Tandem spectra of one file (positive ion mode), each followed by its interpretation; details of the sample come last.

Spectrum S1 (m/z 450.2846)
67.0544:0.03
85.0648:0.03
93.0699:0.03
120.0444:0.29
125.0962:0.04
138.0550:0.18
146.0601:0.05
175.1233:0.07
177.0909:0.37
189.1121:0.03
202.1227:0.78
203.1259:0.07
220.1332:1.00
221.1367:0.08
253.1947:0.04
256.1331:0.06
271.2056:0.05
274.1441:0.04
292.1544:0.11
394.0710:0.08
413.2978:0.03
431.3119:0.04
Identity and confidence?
Ion formula probably C25H40NO6+. (p = 0.58). Retention time: 6.0 min.
Fragment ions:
120.0444: C7H6NO+
138.0550: C7H8NO2+
146.0601: C9H8NO+
177.0909: C11H13O2+
202.1227: C13H16NO+
220.1332: C13H18NO2+
271.2056: C19H27O+
274.1441: C16H20NO3+
292.1544: C16H22NO4+

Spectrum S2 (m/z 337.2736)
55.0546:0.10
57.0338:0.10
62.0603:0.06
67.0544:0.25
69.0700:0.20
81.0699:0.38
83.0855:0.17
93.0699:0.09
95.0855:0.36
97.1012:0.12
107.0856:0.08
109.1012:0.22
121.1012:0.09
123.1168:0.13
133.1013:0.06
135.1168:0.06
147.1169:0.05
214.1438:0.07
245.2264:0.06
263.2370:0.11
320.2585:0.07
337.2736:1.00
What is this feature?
Tentatively the lipid MG 18:2 (C21H38O4, [M+H-H2O]+). (p = 0.70). Retention time: 6.0 min.
Fragment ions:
55.0546: C4H7+
57.0338: C3H5O+
67.0544: C5H7+
69.0700: C5H9+
81.0699: C6H9+
83.0855: C6H11+
93.0699: C7H9+
95.0855: C7H11+
97.1012: C7H13+
107.0856: C8H11+
109.1012: C8H13+
121.1012: C9H13+
123.1168: C9H15+
133.1013: C10H13+
135.1168: C10H15+
147.1169: C11H15+
245.2264: C18H29+ (C3H8O3 lost)
263.2370: C18H31O+ (C3H6O2 lost)
337.2736: C21H37O3+ precursor

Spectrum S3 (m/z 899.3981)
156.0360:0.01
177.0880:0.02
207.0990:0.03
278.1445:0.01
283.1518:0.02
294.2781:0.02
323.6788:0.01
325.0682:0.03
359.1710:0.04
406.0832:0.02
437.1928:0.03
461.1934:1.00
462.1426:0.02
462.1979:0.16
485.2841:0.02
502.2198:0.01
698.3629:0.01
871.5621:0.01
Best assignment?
Ion formula probably C52H60NaO12+. (p = 0.88). Retention time: 6.0 min.
Fragment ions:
359.1710: C17H27O8+
461.1934: C26H30NaO6+

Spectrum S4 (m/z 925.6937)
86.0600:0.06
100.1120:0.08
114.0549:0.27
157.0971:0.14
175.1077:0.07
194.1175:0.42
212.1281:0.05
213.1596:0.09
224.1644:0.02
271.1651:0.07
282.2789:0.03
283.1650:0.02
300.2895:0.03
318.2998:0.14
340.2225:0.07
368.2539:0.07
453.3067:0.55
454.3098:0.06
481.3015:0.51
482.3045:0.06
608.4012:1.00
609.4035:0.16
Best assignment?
By mass alone: 157.0971 C7H13N2O2+, 114.0549 C5H8NO2+, 100.1120 C6H14N+, 86.0600 C4H8NO+. Retention time: 5.9 min.

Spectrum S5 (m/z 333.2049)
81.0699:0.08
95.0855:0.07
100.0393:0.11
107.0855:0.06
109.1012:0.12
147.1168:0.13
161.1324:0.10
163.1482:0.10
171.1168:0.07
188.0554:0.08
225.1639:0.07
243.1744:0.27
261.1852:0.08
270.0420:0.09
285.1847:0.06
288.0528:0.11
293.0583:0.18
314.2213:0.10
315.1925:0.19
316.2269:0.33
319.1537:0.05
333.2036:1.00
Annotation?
C18H30NaO4+; most likely C18H30O4 as [M+Na]+. No structure assigned. (p = 0.83). Retention time: 5.9 min.
Fragment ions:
81.0699: C6H9+
95.0855: C7H11+
107.0855: C8H11+
109.1012: C8H13+
147.1168: C11H15+
161.1324: C12H17+
163.1482: C12H19+
171.1168: C13H15+
225.1639: C17H21+
243.1744: C17H23O+ (CH7NaO3 lost)
261.1852: C17H25O2+ (CH5NaO2 lost)
315.1925: C18H28NaO3+ (H2O lost)
333.2036: C18H30NaO4+ precursor

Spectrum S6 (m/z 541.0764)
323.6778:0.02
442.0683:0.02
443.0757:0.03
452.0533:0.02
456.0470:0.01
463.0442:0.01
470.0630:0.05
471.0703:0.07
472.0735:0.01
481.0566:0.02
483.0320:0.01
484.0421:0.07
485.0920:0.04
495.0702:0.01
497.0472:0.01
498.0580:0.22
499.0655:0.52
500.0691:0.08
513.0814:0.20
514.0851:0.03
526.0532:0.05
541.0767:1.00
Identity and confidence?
C29H17O11+; most likely C29H16O11 as [M+H]+. No structure assigned. (p = 0.81). Retention time: 5.9 min.
Fragment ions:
443.0757: C25H15O8+ (C4H2O3 lost)
471.0703: C26H15O9+ (C3H2O2 lost)
498.0580: C27H14O10+•
499.0655: C27H15O10+ (C2H2O lost)
513.0814: C28H17O10+ (CO lost)
541.0767: C29H17O11+ precursor

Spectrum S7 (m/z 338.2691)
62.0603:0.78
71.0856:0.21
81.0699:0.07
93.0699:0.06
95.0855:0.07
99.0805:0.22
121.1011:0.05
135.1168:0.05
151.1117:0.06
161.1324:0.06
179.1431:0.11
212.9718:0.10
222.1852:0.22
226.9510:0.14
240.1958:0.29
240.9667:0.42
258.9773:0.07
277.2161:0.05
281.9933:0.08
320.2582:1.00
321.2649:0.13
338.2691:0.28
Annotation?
Likely the lipid NAE 18:3;O (C20H35NO3, [M+H]+). (p = 0.81). Retention time: 5.9 min.
Fragment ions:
62.0603: C2H8NO+
71.0856: C5H11+
81.0699: C6H9+
93.0699: C7H9+
95.0855: C7H11+
99.0805: C6H11O+
121.1011: C9H13+
135.1168: C10H15+
151.1117: C10H15O+
161.1324: C12H17+
179.1431: C12H19O+
222.1852: C14H24NO+
240.1958: C14H26NO2+ (C6H10O lost)
277.2161: C18H29O2+ (C2H7NO lost)
320.2582: C20H34NO2+ (H2O lost)
338.2691: C20H36NO3+ precursor

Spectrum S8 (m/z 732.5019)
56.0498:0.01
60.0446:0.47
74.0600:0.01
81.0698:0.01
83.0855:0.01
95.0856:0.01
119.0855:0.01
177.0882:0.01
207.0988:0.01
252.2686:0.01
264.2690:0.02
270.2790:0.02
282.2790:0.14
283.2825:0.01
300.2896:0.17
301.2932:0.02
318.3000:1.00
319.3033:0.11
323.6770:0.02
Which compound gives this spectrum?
Formula candidates: C40H71NNaO9+ (score 0.32, explains 84%); C42H70NO9+ (score 0.11, explains 79%). By mass alone: 60.0446 C2H6NO+. Retention time: 5.9 min.

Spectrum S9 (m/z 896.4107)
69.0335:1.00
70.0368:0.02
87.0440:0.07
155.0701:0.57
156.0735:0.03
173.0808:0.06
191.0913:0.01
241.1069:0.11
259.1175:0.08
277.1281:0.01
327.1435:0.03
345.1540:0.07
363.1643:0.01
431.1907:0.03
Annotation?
Likely CC(O)CC(=O)OC(C)CC(=O)OC(C)CC(=O)OC(C)CC(=O)OC(C)CC(=O)OC(C)CC(=O)OC(C)CC(=O)OC(C)CC(=O)OC(C)CC(=O)OC(C)CC(=O)O (C40H62O21, [M+NH4]+). Likely class: Carboxylic acids and derivatives. (p = 0.74). Retention time: 6.1 min.
Chance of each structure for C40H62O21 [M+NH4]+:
CC(O)CC(=O)OC(C)CC(=O)OC(C)CC(=O)OC(C)CC(=O)OC(C)CC(=O)OC(C)CC(=O)OC(C)CC(=O)OC(C)CC(=O)OC(C)CC(=O)OC(C)CC(=O)O 0.74
none of these 0.26
Fragment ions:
69.0335: C4H5O+
87.0440: C4H7O2+
155.0701: C8H11O3+
173.0808: C8H13O4+
241.1069: C12H17O5+
259.1175: C12H19O6+
345.1540: C16H25O8+

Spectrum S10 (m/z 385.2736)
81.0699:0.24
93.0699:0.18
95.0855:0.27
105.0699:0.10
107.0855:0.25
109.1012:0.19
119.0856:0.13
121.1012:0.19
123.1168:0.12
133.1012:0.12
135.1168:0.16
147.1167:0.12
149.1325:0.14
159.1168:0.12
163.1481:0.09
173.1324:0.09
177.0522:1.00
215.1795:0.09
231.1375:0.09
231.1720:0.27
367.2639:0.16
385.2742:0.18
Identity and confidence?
Composition C25H37O3+; not identified further. (p = 1.00). Retention time: 5.9 min.
Fragment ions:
81.0699: C6H9+
93.0699: C7H9+
95.0855: C7H11+
105.0699: C8H9+
107.0855: C8H11+
109.1012: C8H13+
119.0856: C9H11+
121.1012: C9H13+
123.1168: C9H15+
133.1012: C10H13+
135.1168: C10H15+
147.1167: C11H15+
149.1325: C11H17+
159.1168: C12H15+
163.1481: C12H19+
173.1324: C13H17+
215.1795: C16H23+
231.1375: C15H19O2+
367.2639: C25H35O2+ (H2O lost)
385.2742: C25H37O3+ precursor

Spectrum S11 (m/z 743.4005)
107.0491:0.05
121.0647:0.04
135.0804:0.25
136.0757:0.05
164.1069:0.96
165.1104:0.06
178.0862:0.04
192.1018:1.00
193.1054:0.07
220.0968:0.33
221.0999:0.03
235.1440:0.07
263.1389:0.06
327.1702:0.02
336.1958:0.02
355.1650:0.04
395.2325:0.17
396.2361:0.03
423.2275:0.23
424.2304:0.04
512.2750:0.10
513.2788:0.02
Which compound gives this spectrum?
Ion formula probably C42H55N4O8+. (p = 0.78). Retention time: 5.9 min.
Fragment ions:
107.0491: C7H7O+
121.0647: C8H9O+
135.0804: C9H11O+
136.0757: C8H10NO+
164.1069: C10H14NO+
192.1018: C11H14NO2+
220.0968: C12H14NO3+
235.1440: C13H19N2O2+
263.1389: C14H19N2O3+
395.2325: C24H31N2O3+
423.2275: C25H31N2O4+
512.2750: C28H38N3O6+

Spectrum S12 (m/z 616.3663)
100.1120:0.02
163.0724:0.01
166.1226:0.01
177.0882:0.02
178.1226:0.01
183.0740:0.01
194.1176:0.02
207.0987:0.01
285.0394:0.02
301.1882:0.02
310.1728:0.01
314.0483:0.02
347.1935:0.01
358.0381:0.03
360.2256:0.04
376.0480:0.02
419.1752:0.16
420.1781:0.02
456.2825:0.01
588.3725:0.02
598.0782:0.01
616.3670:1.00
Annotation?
C30H51N5NaO7+; most likely C30H51N5O7 as [M+Na]+. No structure assigned. Retention time: 6.0 min.

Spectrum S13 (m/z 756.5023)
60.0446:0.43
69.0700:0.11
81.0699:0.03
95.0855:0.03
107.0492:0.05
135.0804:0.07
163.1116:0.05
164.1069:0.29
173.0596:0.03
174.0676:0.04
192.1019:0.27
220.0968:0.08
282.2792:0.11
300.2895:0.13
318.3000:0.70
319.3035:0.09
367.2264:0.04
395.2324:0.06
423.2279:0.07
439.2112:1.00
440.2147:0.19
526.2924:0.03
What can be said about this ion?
By mass alone: 164.1069 C10H14NO+, 163.1116 C11H15O+, 135.0804 C9H11O+, 69.0700 C5H9+, 60.0446 C2H6NO+. Retention time: 6.0 min.

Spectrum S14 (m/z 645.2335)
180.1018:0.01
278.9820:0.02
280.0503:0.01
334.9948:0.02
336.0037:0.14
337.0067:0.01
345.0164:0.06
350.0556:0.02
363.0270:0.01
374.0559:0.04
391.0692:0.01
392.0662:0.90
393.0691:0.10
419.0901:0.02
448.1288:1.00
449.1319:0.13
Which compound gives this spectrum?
Ion formula probably C33H39O13+. The selected precursor is its M+2 isotope peak. Retention time: 5.9 min.

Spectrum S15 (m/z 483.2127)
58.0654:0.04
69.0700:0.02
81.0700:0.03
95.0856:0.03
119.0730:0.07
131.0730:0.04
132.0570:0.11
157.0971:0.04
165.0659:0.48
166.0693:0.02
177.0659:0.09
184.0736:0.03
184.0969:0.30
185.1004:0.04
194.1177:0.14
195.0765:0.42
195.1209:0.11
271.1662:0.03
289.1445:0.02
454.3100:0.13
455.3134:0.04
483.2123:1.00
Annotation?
Formula candidates: C26H31N2O7+ (score 0.69, explains 79%). If C26H31N2O7+: peaks explained: 289.1445 C17H21O4+, 271.1662 C13H23N2O4+, 195.0765 C9H11N2O3+, 194.1177 C11H16NO2+, 184.0969 C9H14NO3+, 177.0659 C9H9N2O2+, 165.0659 C8H9N2O2+, 157.0971 C7H13N2O2+, 95.0856 C7H11+, 81.0700 C6H9+, 69.0700 C5H9+, 58.0654 C3H8N+. Retention time: 6.0 min.

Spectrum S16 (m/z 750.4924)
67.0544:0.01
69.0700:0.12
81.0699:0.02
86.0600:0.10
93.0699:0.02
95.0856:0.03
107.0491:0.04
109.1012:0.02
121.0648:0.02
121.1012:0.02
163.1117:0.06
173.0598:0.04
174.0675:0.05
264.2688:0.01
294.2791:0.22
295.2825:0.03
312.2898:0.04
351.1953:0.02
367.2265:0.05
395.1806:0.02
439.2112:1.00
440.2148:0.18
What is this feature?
By mass alone: 163.1117 C11H15O+, 86.0600 C4H8NO+, 69.0700 C5H9+. Retention time: 6.0 min.

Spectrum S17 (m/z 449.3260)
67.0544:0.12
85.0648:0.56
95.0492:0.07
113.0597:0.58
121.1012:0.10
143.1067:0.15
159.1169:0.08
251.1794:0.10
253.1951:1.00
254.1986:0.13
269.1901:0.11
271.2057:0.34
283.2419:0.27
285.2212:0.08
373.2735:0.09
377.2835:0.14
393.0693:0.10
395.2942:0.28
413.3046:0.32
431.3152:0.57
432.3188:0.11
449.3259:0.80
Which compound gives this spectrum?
Ion formula probably C27H45O5+. (p = 0.59). Retention time: 6.1 min.
Fragment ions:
67.0544: C5H7+
85.0648: C5H9O+
95.0492: C6H7O+
113.0597: C6H9O2+
121.1012: C9H13+
143.1067: C8H15O2+
159.1169: C12H15+
271.2057: C19H27O+
283.2419: C21H31+
285.2212: C20H29O+
373.2735: C24H37O3+ (C3H8O2 lost)
377.2835: C27H37O+ (H8O4 lost)
395.2942: C27H39O2+ (3 H2O lost)
413.3046: C27H41O3+ (2 H2O lost)
431.3152: C27H43O4+ (H2O lost)
449.3259: C27H45O5+ precursor

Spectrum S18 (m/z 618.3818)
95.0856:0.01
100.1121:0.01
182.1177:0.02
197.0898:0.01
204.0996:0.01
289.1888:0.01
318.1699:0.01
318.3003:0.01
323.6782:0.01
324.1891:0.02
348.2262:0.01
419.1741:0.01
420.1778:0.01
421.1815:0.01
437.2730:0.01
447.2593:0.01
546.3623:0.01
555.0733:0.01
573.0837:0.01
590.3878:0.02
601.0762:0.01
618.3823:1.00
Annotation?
Ion formula probably C30H53N5NaO7+. This scan alone may not settle the call. (p = 0.54). Retention time: 5.9 min.
Chance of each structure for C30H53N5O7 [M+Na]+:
Isariin B, CCCCCCC1CC(=O)NCC(=O)NC(C(C)C)C(=O)NC(CC(C)C)C(=O)NC(C)C(=O)NC(C(C)C)C(=O)O1 0.08
CCCCC(C)C1CC(=O)NCC(=O)NC(C(C)C)C(=O)NC(CC(C)C)C(=O)NC(C)C(=O)NC(C(C)C)C(=O)O1 0.04
none of these 0.88
Fragment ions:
95.0856: C7H11+
100.1121: C6H14N+
182.1177: C10H16NO2+
197.0898: C7H14N2NaO3+
204.0996: C10H15NNaO2+
289.1888: C15H26N2NaO2+
318.3003: C18H40NO3+
324.1891: C14H27N3NaO4+
348.2262: C17H31N3NaO3+
421.1815: C18H28N3NaO7+•
437.2730: C20H38N4NaO5+
546.3623: C27H49N5NaO5+ (C3H4O2 lost)
590.3878: C29H53N5NaO6+ (CO lost)
618.3823: C30H53N5NaO7+ precursor

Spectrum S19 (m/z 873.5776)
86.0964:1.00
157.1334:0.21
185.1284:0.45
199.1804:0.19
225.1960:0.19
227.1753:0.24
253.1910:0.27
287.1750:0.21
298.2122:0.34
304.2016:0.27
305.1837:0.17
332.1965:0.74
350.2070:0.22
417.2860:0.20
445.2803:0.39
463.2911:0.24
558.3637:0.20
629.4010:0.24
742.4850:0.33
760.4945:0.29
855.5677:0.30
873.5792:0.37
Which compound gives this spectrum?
Mass differences fit H2O to 855.5677. By mass alone: 157.1334 C8H17N2O+, 86.0964 C5H12N+. Retention time: 5.9 min.

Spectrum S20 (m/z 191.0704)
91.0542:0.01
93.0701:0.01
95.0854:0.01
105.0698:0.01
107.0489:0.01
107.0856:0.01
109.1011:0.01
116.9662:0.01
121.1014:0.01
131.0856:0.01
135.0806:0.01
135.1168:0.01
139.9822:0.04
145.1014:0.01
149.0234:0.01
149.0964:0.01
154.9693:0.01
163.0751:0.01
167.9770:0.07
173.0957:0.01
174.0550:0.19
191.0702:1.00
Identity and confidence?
Composition C11H11O3+; not identified further. May be an in-source fragment. Retention time: 6.0 min.

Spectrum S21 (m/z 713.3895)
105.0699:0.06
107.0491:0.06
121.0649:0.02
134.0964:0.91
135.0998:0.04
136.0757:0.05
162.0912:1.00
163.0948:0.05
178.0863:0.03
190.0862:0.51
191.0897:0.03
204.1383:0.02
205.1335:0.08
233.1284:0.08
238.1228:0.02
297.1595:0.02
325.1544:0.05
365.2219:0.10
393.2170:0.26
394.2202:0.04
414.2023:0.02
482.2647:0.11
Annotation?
Ion formula probably C41H53N4O7+. (p = 0.56). Retention time: 6.0 min.
Fragment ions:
105.0699: C8H9+
107.0491: C7H7O+
134.0964: C9H12N+
136.0757: C8H10NO+
162.0912: C10H12NO+
190.0862: C11H12NO2+
205.1335: C12H17N2O+
233.1284: C13H17N2O2+
325.1544: C19H21N2O3+
365.2219: C23H29N2O2+
393.2170: C24H29N2O3+
482.2647: C27H36N3O5+

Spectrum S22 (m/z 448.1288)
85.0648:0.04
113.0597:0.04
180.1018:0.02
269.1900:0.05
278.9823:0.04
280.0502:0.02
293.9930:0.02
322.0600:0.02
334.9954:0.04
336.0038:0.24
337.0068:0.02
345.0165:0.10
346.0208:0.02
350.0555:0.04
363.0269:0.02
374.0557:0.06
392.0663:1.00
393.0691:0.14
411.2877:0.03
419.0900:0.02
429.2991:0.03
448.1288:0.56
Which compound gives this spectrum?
Likely metal adduct ion. (p = 0.50). Retention time: 5.9 min.

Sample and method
Mass spectrometer: Q Exactive
Study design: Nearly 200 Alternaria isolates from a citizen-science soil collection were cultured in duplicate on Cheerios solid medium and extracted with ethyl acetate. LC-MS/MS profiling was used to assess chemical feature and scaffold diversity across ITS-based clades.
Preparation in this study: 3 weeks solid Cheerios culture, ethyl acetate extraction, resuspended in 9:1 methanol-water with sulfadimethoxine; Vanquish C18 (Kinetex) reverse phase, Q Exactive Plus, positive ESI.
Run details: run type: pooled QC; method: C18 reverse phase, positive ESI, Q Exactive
Study: Chemical and Genetic Fungal Diversity
